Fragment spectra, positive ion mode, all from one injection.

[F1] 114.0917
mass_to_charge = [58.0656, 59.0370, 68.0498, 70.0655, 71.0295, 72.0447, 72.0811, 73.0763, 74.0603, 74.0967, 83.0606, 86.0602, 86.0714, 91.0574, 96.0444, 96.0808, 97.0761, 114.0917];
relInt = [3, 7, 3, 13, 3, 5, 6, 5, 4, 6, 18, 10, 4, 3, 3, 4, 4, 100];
ion = ["C3H8N+ (C3H4O lost)", "", "C4H6N+ (C2H6O lost)", "C4H8N+ (C2H4O lost)", "", "C3H6NO+ (C3H6 lost)", "C4H10N+ (C2H2O lost)", "", "C3H8NO+ (C3H4 lost)", "", "", "C4H8NO+ (C2H4 lost)", "", "", "", "C6H10N+ (H2O lost)", "", "C6H12NO+ (precursor)"]
Annotation?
Likely formula C6H11NO ([M+H]+, ion C6H12NO+). (p = 0.75). It comes off at 6.1 min.
Possible structures for C6H11NO [M+H]+ (probability): Caprolactam, OC1=NCCCCC1 48%; 3-iminohexan-2-one, CCCC(=N)C(C)=O 6%; not listed 46%

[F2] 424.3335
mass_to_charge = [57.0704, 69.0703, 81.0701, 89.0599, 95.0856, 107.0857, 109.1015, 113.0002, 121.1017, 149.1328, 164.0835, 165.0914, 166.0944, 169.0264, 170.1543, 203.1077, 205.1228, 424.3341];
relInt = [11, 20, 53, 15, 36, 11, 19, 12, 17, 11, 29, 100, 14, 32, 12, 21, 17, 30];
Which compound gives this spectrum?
By mass alone: 170.1543 C10H20NO+, 149.1328 C11H17+, 121.1017 C9H13+, 109.1015 C8H13+, 107.0857 C8H11+, 95.0856 C7H11+, 89.0599 C4H9O2+, 81.0701 C6H9+, 69.0703 C5H9+, 57.0704 C4H9+. It comes off at 6.1 min.

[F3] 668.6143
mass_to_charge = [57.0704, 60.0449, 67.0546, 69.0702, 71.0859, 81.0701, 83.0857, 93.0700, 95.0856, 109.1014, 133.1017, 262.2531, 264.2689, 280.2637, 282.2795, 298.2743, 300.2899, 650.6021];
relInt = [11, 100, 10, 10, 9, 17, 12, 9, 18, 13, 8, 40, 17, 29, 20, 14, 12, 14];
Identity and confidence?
By mass alone: 133.1017 C10H13+, 109.1014 C8H13+, 95.0856 C7H11+, 93.0700 C7H9+, 83.0857 C6H11+, 81.0701 C6H9+, 71.0859 C5H11+, 69.0702 C5H9+, 67.0546 C5H7+, 60.0449 C2H6NO+, 57.0704 C4H9+. It comes off at 6.1 min.

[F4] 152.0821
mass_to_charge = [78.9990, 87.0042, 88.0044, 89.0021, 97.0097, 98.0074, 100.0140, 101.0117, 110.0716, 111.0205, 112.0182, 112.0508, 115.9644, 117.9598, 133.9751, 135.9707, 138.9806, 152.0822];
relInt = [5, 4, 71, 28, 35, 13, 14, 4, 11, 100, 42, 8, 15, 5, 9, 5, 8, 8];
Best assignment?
Ion formula probably C7H10N3O+. This spectrum alone may not be enough to confirm it. Much of the strong signal is not assigned to this ion. It comes off at 6.2 min.

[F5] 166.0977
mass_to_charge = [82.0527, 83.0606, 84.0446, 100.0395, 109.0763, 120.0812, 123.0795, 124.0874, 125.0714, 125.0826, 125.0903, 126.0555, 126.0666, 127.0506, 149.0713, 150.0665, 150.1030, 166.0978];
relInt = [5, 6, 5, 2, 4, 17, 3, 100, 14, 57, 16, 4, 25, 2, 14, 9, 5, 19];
ion = ["", "C4H7N2+ (C4H5NO lost)", "C4H6NO+ (C4H6N2 lost)", "", "C6H9N2+ (C2H3NO lost)", "", "", "C6H10N3+ (C2H2O lost)", "C6H9N2O+ (C2H3N lost)", "", "", "", "C5H8N3O+ (C3H4 lost)", "", "C8H9N2O+ (NH3 lost)", "C7H8N3O+ (CH4 lost)", "", "C8H12N3O+ (precursor)"]
What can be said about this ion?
Likely formula C8H11N3O ([M+H]+, ion C8H12N3O+). (p = 0.86). It comes off at 6.2 min.
Possible structures for C8H11N3O [M+H]+ (probability): N-(2,5-dimethylpyrimidin-4-yl)acetamide, CC(=O)Nc1nc(C)ncc1C (in silico) 9%; CC(=O)Nc1cnc(C)nc1C (in silico) 4%; CC(=O)Nc1nc(C)cnc1C (in silico) 4%; not listed 83%

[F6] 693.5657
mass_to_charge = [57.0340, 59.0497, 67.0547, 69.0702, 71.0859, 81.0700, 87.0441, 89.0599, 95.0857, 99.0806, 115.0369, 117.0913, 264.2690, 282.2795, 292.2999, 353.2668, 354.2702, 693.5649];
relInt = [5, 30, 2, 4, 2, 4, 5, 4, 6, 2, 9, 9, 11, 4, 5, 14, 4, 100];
ion = ["C3H5O+", "C3H7O+", "C5H7+", "C5H9+", "C5H11+", "C6H9+", "C4H7O2+", "", "C7H11+", "C6H11O+", "C3H8NaO3+", "C6H13O2+", "", "", "", "C19H38NaO4+", "", "C40H78NaO7+ (precursor)"]
What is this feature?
Ion formula probably C40H78NaO7+. (p = 0.78). It comes off at 6.2 min.

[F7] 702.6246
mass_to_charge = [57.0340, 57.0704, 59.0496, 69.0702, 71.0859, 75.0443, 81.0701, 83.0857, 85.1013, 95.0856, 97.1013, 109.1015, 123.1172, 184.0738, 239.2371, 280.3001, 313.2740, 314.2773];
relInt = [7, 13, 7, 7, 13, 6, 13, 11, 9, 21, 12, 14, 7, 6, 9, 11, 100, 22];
ion = ["C3H5O+", "C4H9+", "C3H7O+", "C5H9+", "C5H11+", "C3H7O2+", "C6H9+", "C6H11+", "C6H13+", "C7H11+", "C7H13+", "C8H13+", "C9H15+", "", "C16H31O+", "C19H38N+", "C19H37O3+", ""]
What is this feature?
Likely formula C41H80O7 ([M+NH4]+, ion C41H84NO7+). (p = 0.72). It comes off at 6.3 min.

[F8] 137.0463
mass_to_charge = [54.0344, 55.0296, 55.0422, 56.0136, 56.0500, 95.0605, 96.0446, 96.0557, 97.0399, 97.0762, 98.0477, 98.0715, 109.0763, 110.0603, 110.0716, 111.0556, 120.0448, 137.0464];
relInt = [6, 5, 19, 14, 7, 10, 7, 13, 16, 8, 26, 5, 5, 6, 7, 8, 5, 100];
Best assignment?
Likely formula C5H4N4O ([M+H]+, ion C5H5N4O+). It comes off at 6.3 min.

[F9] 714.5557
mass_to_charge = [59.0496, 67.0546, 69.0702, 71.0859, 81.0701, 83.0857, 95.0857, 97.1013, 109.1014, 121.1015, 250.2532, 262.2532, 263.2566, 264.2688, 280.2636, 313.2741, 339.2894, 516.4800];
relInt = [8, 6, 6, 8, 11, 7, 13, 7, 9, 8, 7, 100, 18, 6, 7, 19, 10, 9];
ion = ["C3H7O+", "C5H7+", "C5H9+", "C5H11+", "C6H9+", "C6H11+", "C7H11+", "C7H13+", "C8H13+", "C9H13+", "C17H32N+", "C18H32N+", "", "C18H34N+", "C18H34NO+", "C19H37O3+", "C21H39O3+", "C34H62NO2+"]
Identity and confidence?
A weak lead: HexCer 34:2;O3, C40H75NO9, [M+H]+. (p = 0.65). It comes off at 6.3 min.

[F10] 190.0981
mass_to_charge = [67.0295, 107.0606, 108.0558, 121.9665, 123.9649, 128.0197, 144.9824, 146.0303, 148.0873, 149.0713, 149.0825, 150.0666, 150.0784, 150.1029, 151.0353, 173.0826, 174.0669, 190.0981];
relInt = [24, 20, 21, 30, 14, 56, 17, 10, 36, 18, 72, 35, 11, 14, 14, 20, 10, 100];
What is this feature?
Ion formula probably C10H12N3O+. This spectrum alone may not be enough to confirm it. It comes off at 6.3 min.

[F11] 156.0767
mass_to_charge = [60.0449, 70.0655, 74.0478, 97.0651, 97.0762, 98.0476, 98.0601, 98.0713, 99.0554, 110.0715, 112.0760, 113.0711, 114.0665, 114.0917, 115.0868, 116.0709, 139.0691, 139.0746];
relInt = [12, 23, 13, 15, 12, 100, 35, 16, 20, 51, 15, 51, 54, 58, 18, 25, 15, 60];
ion = ["C2H6NO+ (C4H4N2O lost)", "C4H8N+ (C2H2N2O2 lost)", "", "", "C5H9N2+ (CHNO2 lost)", "", "C5H8NO+ (CH2N2O lost)", "C4H8N3+ (C2H2O2 lost)", "C4H7N2O+ (C2H3NO lost)", "C5H8N3+ (CH2O2 lost)", "", "C5H9N2O+ (HNCO lost)", "C4H8N3O+ (C2H2O lost)", "", "", "C5H10NO2+ (CN2 lost)", "", "C6H9N3O+•"]
Annotation?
Likely formula C6H9N3O2 ([M+H]+, ion C6H10N3O2+). (p = 0.72). It comes off at 6.3 min.

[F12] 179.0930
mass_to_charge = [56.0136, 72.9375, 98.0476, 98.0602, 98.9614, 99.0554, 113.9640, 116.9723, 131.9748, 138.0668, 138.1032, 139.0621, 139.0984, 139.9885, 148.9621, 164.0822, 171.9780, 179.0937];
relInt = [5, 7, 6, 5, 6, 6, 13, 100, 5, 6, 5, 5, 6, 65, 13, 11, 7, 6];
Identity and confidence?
Ion formula probably C8H11N4O+. This ion alone may not settle the call. Much of the strong signal is not assigned to this ion. It comes off at 6.3 min.

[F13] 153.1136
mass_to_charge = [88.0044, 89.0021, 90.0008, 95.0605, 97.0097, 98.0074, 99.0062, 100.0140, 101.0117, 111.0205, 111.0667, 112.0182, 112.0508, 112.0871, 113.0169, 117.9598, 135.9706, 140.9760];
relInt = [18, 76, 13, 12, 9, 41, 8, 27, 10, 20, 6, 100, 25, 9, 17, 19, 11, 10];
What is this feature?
Ion formula probably C7H13N4+. This ion alone may not settle the call. Much of the strong signal is not assigned to this ion. It comes off at 6.3 min.

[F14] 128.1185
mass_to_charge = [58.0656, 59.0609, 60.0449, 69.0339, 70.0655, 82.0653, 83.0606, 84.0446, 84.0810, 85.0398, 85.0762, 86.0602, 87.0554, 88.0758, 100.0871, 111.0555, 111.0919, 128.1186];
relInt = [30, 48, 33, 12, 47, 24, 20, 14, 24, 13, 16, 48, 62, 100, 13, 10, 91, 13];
ion = ["C3H8N+ (C3H6N2 lost)", "C2H7N2+ (C4H7N lost)", "", "", "C4H8N+ (C2H6N2 lost)", "C5H8N+ (CH6N2 lost)", "C4H7N2+ (C2H7N lost)", "", "C5H10N+ (CH4N2 lost)", "", "C4H9N2+ (C2H5N lost)", "", "", "", "C4H10N3+ (C2H4 lost)", "", "C6H11N2+ (NH3 lost)", "C6H14N3+ (precursor)"]
What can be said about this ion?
Ion formula C6H14N3+; adduct and structure open. This ion alone may not settle the call. (p = 0.96). It comes off at 6.3 min.

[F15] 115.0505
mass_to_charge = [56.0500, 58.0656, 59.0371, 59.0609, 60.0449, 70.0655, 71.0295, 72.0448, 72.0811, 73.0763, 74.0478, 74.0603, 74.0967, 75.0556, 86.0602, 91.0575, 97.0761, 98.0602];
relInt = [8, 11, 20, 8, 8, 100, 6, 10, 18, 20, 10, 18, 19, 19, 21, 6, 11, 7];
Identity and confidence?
Ion formula probably C4H7N2O2+. This spectrum alone may not be enough to confirm it. It comes off at 6.3 min.

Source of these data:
Organism or sample type: Mus musculus
Acquired on: Q-Exactive
Preparation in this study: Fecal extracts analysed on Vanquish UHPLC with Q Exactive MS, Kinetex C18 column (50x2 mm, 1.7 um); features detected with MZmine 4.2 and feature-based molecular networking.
Study design: Apoe knockout mice were fed a high fat high cholesterol or regular chow diet and exposed to intermittent hypoxia and hypercapnia or room air for 10 weeks. Fecal metabolomes were profiled longitudinally by LC-MS/MS to see how diet and gas exposure change the gut metabolome.
Material: feces
Genotype: Apoe knockout
Title: ApoEKO IHC mousegut
Repository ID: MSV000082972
